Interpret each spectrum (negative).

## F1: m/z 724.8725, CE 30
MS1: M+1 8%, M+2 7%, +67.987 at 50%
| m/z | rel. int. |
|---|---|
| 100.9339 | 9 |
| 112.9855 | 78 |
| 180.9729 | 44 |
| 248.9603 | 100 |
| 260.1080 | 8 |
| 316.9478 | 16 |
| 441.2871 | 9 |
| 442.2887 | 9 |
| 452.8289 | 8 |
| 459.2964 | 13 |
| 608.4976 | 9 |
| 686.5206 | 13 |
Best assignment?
Likely salt cluster ion: C11H7O18F6Na8-. Retention time: 544 s.

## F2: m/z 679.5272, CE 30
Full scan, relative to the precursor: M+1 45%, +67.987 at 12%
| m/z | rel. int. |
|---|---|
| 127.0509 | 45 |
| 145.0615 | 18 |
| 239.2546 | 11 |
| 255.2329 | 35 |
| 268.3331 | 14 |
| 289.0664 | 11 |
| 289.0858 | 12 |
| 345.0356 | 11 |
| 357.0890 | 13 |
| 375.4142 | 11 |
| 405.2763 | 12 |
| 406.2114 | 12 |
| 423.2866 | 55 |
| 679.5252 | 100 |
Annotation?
Likely formula C39H72N2O7 ([M-H]-, ion C39H71N2O7-). Likely class: Carboxylic acids and derivatives. A better scan would help confirm this. Retention time: 542 s.
Fragment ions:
  m/z 679.5252 precursor
  m/z 423.2866 C23H39N2O5-
  m/z 405.2763 C23H37N2O4-
  m/z 255.2329 C16H31O2-
  m/z 145.0615 C5H9N2O3-
  m/z 127.0509 C5H7N2O2-

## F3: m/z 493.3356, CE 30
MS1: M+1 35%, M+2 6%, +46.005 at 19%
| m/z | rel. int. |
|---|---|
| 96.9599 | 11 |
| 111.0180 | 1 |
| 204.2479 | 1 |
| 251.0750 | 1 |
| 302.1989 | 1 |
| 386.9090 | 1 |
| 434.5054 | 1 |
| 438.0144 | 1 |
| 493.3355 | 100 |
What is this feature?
[M-H]- of C29H50O4S; probably beta-Sitosteryl sulfate, CCC(CCC(C)C1CCC2C3CC=C4CC(OS(=O)(=O)O)CCC4(C)C3CCC12C)C(C)C or a near isomer. Likely class: Steroids and steroid derivatives. Retention time: 545 s.
Fragment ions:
  m/z 493.3355 precursor
  m/z 251.0750 C13H15O3S-
  m/z 96.9599 HO4S-
Candidates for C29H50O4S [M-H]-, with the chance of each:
  beta-Sitosteryl sulfate, CCC(CCC(C)C1CCC2C3CC=C4CC(OS(=O)(=O)O)CCC4(C)C3CCC12C)C(C)C: 0.28
  CCC(CCC(C)C1CCC2C3=CCC4CC(OS(=O)(=O)O)CCC4(C)C3CCC21C)C(C)C: 0.14
  CC(C)CCCC(C)C1CCC2(C)C3CC=C4CC(OS(=O)(=O)O)CCC4(C)C3(C)CCC12C: 0.09
  CCC(CCC(C)C1CCC2C3C=CC4CC(OS(=O)(=O)O)CCC4(C)C3CCC12C)C(C)C: 0.06
  none of these: 0.43

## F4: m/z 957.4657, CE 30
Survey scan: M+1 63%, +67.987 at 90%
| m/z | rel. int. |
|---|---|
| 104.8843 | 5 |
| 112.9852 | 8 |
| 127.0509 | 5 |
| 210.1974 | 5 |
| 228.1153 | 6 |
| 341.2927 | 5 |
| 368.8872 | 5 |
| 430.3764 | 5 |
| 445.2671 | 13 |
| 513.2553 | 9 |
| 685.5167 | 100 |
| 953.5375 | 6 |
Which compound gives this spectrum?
Best ion formula, uncertain: C45H80ClO15P2-. Another ion of the same compound would help confirm this. Retention time: 546 s.

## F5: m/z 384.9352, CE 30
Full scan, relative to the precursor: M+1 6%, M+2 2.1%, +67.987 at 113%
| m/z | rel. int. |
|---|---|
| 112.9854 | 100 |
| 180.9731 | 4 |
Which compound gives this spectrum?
Likely salt cluster ion: C6O6F9Na2-. Retention time: 545 s.

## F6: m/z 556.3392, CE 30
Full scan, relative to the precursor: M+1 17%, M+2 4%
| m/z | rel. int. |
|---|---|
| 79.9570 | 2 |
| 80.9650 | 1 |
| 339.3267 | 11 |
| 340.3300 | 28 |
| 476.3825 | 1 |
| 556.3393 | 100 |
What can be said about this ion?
The ion is C30H51O7S-. The selected precursor is its M+1 isotope peak. Retention time: 543 s.

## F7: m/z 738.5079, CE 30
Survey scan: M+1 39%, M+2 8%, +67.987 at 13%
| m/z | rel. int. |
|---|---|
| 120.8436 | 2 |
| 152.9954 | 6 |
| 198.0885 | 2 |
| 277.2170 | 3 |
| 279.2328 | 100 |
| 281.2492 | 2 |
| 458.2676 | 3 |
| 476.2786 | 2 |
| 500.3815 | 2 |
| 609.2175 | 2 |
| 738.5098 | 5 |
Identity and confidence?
Likely formula C41H74NO8P ([M-H]-, ion C41H73NO8P-). Retention time: 540 s.
Fragment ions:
  m/z 738.5098 precursor
  m/z 279.2328 C18H31O2-
  m/z 152.9954 C3H6O5P-
Candidates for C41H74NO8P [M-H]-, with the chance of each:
  LNAPE 18:2/N-18:2, CCCCCC=CCC=CCCCCCCCC(=O)NCCOP(=O)(O)OCC(O)COC(=O)CCCCCCCC=CCC=CCCCCC: 0.30
  none of these: 0.70

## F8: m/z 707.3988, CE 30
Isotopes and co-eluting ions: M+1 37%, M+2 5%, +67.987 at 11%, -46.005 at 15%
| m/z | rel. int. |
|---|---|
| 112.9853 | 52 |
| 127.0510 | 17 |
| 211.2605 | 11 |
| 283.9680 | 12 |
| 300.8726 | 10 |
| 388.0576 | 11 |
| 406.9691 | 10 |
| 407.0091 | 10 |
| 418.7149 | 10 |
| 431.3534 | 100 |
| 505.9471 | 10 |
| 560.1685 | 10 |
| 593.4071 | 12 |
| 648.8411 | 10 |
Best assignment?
Best ion formula, uncertain: C36H58F3O10-. Another ion of the same compound would help confirm this. Retention time: 542 s.
Fragment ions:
  m/z 112.9853 C2F3O2-

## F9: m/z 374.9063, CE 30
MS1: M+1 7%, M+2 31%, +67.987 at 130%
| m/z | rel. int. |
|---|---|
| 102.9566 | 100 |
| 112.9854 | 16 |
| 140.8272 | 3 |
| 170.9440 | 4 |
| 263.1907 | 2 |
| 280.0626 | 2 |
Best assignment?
Likely salt cluster ion: C5H5O10ClNa5-. Retention time: 547 s.

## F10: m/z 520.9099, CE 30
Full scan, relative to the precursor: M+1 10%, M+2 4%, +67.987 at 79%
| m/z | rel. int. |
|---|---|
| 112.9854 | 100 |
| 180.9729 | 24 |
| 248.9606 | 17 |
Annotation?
Reads as inorganic or metal-containing ion. Retention time: 539 s.

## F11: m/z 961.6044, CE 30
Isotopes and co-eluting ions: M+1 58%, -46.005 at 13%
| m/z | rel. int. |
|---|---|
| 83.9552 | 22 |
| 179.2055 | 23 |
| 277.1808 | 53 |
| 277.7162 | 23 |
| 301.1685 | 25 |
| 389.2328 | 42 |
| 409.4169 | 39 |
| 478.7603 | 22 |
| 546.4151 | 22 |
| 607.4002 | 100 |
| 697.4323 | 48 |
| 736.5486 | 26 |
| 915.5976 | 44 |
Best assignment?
Best ion formula, uncertain: C50H90O15P-. Retention time: 542 s.
Fragment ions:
  m/z 915.5976 C49H88O13P- (CH2O2 lost)
  m/z 736.5486 C43H76O9-•
  m/z 697.4323 C34H66O12P-
  m/z 607.4002 C31H60O9P-
  m/z 389.2328 C23H33O5-
  m/z 277.1808 C17H25O3-

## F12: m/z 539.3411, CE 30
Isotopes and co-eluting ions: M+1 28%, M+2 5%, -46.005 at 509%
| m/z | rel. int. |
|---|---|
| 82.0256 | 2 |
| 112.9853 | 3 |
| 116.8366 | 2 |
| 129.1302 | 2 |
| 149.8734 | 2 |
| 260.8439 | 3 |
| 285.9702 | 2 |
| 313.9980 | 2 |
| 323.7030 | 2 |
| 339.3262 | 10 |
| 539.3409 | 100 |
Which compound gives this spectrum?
Best ion formula, uncertain: C30H51O6S-. Retention time: 540 s.

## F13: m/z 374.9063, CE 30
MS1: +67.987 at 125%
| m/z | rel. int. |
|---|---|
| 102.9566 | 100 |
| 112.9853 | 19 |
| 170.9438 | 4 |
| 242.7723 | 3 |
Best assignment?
Likely salt cluster ion: C5H5O10ClNa5-. Retention time: 540 s.

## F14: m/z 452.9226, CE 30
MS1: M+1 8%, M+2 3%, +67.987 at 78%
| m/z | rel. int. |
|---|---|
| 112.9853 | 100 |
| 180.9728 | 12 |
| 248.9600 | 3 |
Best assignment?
Likely salt cluster ion: C7H7O14Na6-. Retention time: 543 s.

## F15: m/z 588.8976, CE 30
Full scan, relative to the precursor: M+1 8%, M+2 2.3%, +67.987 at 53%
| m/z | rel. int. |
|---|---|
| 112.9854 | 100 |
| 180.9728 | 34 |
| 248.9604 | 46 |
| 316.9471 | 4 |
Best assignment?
Reads as inorganic or metal-containing ion. Retention time: 541 s.

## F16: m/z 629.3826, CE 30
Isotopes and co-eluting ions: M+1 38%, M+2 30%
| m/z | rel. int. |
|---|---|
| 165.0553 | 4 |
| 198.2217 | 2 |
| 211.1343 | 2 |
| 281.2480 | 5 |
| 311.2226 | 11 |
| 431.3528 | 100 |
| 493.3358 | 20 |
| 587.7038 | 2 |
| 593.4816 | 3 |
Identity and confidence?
Best ion formula, uncertain: C34H58ClO8-. Retention time: 543 s.
Fragment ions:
  m/z 431.3528 C28H47O3- (C6H11ClO5 lost)
  m/z 311.2226 C18H31O4-
  m/z 281.2480 C18H33O2-

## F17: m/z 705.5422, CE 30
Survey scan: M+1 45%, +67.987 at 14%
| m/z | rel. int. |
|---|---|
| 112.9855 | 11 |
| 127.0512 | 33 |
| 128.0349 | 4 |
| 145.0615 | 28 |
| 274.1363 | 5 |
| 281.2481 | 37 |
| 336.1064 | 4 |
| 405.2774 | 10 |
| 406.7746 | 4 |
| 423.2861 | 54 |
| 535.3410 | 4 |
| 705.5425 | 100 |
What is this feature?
Best ion formula, uncertain: C41H73N2O7-. Likely class: Carboxylic acids and derivatives. Retention time: 546 s.
Fragment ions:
  m/z 705.5425 precursor
  m/z 535.3410 C29H47N2O7- (C12H26 lost)
  m/z 423.2861 C23H39N2O5-
  m/z 405.2774 C23H37N2O4-
  m/z 281.2481 C18H33O2-
  m/z 145.0615 C5H9N2O3-
  m/z 128.0349 C5H6NO3-
  m/z 127.0512 C5H7N2O2-

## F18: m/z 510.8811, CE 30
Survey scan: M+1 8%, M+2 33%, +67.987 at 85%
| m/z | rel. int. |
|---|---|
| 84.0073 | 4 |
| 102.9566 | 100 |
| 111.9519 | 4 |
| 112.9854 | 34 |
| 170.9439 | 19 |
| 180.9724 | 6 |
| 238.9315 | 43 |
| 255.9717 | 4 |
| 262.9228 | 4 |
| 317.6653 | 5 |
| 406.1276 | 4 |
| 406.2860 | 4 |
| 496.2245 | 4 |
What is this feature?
Reads as inorganic or metal-containing ion. Retention time: 542 s.

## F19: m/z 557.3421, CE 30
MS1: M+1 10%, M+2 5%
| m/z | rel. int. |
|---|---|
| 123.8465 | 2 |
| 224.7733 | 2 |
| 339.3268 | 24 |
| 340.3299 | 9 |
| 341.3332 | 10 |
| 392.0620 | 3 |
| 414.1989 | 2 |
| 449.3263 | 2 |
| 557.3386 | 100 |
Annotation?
Best ion formula, uncertain: C30H51O7S-. The selected precursor is its M+2 isotope peak. Retention time: 543 s.

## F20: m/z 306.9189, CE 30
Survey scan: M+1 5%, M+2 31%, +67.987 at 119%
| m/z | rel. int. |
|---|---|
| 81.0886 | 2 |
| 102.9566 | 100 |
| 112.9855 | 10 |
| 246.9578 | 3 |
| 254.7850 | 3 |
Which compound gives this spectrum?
Reads as inorganic or metal-containing ion. Retention time: 544 s.

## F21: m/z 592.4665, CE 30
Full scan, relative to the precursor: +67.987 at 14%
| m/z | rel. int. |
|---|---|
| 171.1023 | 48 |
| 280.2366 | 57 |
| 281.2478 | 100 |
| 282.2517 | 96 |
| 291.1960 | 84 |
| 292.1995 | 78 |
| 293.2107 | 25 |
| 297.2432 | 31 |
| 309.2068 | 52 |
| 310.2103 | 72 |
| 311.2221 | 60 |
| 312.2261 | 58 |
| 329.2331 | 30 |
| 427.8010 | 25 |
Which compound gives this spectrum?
The ion is C36H63O6-. The selected precursor is its M+1 isotope peak. Retention time: 540 s.

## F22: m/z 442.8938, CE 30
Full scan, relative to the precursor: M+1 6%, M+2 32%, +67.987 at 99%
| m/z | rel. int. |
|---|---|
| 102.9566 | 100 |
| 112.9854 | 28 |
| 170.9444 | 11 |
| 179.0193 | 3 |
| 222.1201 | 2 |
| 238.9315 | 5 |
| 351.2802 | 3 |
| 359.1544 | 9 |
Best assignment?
Reads as inorganic or metal-containing ion. Retention time: 545 s.

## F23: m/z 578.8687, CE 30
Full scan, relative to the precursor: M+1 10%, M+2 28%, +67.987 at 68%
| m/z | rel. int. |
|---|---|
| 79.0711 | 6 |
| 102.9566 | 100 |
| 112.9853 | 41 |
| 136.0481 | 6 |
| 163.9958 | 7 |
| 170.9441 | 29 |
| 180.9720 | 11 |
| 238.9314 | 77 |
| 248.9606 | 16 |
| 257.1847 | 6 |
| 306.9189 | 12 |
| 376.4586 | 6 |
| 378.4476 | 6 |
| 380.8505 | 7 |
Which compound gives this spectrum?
Reads as inorganic or metal-containing ion. Retention time: 540 s.

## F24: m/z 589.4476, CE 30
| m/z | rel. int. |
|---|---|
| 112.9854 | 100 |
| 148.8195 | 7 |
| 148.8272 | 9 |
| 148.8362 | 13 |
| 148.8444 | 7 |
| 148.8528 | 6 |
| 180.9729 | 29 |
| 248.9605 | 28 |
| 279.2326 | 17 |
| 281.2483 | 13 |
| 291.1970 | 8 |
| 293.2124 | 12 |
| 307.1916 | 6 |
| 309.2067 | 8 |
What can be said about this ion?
Likely formula C34H64O6 ([M+Na-2H]-, ion C34H62NaO6-). Another ion of the same compound would help confirm this. The spectrum may be mixed. Retention time: 542 s.
Fragment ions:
  m/z 309.2067 C18H29O4-
  m/z 307.1916 C18H27O4-
  m/z 293.2124 C18H29O3-
  m/z 291.1970 C18H27O3-
  m/z 281.2483 C18H33O2-
  m/z 279.2326 C18H31O2-
  m/z 112.9854 C2H2NaO4-

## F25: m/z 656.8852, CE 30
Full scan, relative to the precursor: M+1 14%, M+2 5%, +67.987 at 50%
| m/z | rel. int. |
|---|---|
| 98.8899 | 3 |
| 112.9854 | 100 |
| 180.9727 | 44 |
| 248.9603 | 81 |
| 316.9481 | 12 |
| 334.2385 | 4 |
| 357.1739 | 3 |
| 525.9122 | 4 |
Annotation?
Reads as inorganic or metal-containing ion. Retention time: 545 s.

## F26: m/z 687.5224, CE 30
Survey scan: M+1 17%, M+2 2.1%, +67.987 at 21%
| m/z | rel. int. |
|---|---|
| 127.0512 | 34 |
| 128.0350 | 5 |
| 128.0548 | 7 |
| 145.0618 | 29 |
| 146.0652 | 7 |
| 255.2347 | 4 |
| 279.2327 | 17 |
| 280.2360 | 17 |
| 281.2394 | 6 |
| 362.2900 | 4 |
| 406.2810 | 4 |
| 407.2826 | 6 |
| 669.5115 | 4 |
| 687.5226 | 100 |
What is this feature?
Likely formula C41H70N2O6 ([M-H]-, ion C41H69N2O6-). Likely class: Carboxylic acids and derivatives. The selected precursor is its M+2 isotope peak. Retention time: 545 s.

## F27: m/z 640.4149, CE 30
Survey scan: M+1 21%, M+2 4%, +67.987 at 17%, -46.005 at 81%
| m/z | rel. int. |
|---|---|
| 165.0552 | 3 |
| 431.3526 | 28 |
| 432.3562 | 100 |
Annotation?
The ion is C35H59O10-. The selected precursor is its M+1 isotope peak. Retention time: 542 s.

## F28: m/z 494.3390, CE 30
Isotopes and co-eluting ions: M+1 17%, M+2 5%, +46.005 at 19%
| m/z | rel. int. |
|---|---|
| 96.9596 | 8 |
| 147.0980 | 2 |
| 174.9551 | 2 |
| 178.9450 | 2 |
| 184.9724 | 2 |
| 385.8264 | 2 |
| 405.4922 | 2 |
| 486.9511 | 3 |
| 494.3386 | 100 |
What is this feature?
The ion is C29H49O4S-. The selected precursor is its M+1 isotope peak. Retention time: 546 s.

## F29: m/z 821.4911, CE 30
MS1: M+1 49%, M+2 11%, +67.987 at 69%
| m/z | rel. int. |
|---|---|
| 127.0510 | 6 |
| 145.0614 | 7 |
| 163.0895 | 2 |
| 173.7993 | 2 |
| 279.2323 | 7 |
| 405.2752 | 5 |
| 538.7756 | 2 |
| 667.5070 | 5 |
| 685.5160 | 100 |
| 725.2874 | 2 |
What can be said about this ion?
No annotation. Retention time: 545 s.

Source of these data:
Source: Helicoverpa armigera
Instrument: Thermo Fusion Tribrid Orbitrap
Preparation in this study: Lipids extracted from whole larvae with MTBE/methanol/water (Matyash); reversed-phase UPLC, Orbitrap Fusion Tribrid, ESI positive and negative modes, MS1 120,000 resolution, data-dependent MS/MS.
Run details: material: whole larvae; medium: artificial diet; treatment: artificial diet (control); method: negative mode; time: early response (0.5-6 h)
Project: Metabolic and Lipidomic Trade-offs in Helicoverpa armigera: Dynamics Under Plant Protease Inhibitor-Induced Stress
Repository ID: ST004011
